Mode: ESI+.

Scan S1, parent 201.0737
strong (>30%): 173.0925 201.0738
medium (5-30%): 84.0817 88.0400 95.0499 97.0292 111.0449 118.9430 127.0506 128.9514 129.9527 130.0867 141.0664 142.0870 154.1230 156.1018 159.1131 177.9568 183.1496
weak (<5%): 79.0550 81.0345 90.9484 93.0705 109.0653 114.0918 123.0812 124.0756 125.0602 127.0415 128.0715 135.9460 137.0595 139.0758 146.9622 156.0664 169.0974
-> Reads as inorganic or metal-containing ion. A better scan would help confirm this. Observed at 55 s.

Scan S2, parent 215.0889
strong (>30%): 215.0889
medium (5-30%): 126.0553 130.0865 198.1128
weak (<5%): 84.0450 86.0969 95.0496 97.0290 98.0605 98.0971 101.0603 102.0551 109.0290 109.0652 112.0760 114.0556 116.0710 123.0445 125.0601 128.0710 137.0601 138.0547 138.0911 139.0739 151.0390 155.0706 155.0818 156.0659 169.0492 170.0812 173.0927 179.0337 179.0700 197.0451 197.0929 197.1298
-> Tentative composition C8H16NaO5+. Another ion of the same compound would help confirm this. Observed at 59 s.

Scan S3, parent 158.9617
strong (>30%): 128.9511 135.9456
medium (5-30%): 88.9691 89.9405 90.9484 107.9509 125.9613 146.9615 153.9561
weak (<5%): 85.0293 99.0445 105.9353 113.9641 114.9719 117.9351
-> Reads as inorganic or metal-containing ion. Observed at 59 s.

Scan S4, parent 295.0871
strong (>30%): 123.0795 [C6H9N3+•] 295.0870 [C12H15N4O3S+ (precursor)]
medium (5-30%): 81.0453 [C4H5N2+] 122.0716 [C6H8N3+] 259.1089 277.1182
weak (<5%): 82.0533 120.0814 137.0949 144.9810 231.1134 233.1285 249.1240 277.0558 277.0871
-> Ion C12H15N4O3S+, likely [M+H]+ of C12H14N4O3S; structure open. Observed at 62 s.
Ranked candidates for C12H14N4O3S [M+H]+: Cc1ncc(Cn2c(C)c(CC(=O)O)sc2=O)c(N)n1 (in silico) 0.14; Cc1ncc(C[n+]2csc(C(O)C(=O)[O-])c2C)c(N)n1 (in silico) 0.03; none of these 0.83

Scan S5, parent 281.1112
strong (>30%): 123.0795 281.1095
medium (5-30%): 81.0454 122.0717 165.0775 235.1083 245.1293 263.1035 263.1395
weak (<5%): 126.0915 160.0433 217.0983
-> Low-mass fragments fit 81.0454 C4H5N2+. Tentative formulas, best first: C11H18N2NaO5+, score 0.15. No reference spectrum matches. Observed at 64 s.

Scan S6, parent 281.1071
strong (>30%): 123.0795 [C6H9N3+•] 281.1077 [C12H17N4O2S+ (precursor)]
medium (5-30%): 81.0454 [C4H5N2+] 122.0716 [C6H8N3+] 165.0774 [C7H9N4O+]
weak (<5%): 126.0916 [C7H12NO+] 235.1082 245.1290 263.1029 263.1385
-> [M+H]+ of C12H16N4O2S; best candidate, uncertain: Cc1ncc(Cn2c(C)c(CCO)sc2=O)c(N)n1. Observed at 65 s.
Ranked candidates for C12H16N4O2S [M+H]+: Cc1ncc(Cn2c(C)c(CCO)sc2=O)c(N)n1 0.65; none of these 0.35

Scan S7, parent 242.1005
strong (>30%): 242.1000 [C9H17NNaO5+ (precursor)]
medium (5-30%): 201.0739 [C7H14NaO5+] 224.0902 [C9H15NNaO4+]
weak (<5%): 83.0495 [C5H7O+] 84.0450 [C4H6NO+] 87.0444 [C4H7O2+] 100.0763 [C5H10NO+] 102.0555 [C4H8NO2+] 110.0604 [C6H8NO+] 114.0918 [C6H12NO+] 136.0759 [C8H10NO+] 138.0549 [C7H8NO2+] 140.0706 [C7H10NO2+] 141.1378 154.0863 [C8H12NO2+] 168.1021 [C9H14NO2+] 178.0866 180.0657 182.0807 [C7H13NNaO3+] 182.1171 183.1130 196.0608 196.1339 200.1397 203.8745 205.8295 224.0564 224.1314 224.1641
-> Tentative composition C9H17NNaO5+. Observed at 69 s.

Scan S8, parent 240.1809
strong (>30%): 89.0604 [C4H9O2+] 195.1232 [C8H19O5+]
medium (5-30%): 81.0342 [C5H5O+] 87.0448 [C4H7O2+] 98.0972 99.0448 [C5H7O2+] 127.0395 133.0862 151.0971 [C6H15O4+] 155.0709 159.0653 173.0818 177.1131 [C8H17O4+] 194.0452 204.0291 222.0397 222.0771
weak (<5%): 85.0292 95.0497 107.0710 [C4H11O3+] 111.0449 113.0599 127.0759 141.0552 148.0396 152.0702 153.0547 155.0343 176.0716 180.0655 194.0807 204.0677 208.0595 208.0951 222.1115 222.1497
-> Ion C10H26NO5+, likely [M+NH4]+ of C10H22O5; structure open. Likely class: Organooxygen compounds. Observed at 80 s.
Ranked candidates for C10H22O5 [M+NH4]+: 3,6,9,12-Tetraoxatetradecan-1-ol, CCOCCOCCOCCOCCO 0.43; none of these 0.57

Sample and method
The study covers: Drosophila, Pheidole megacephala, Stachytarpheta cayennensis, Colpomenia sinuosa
MS platform: Q Exactive
Extract: methanol (100%)
Method: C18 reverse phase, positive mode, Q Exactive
Material: seawater dissolved organic matter
Latitude and longitude as deposited: 21.64 N, 158.06 W
Data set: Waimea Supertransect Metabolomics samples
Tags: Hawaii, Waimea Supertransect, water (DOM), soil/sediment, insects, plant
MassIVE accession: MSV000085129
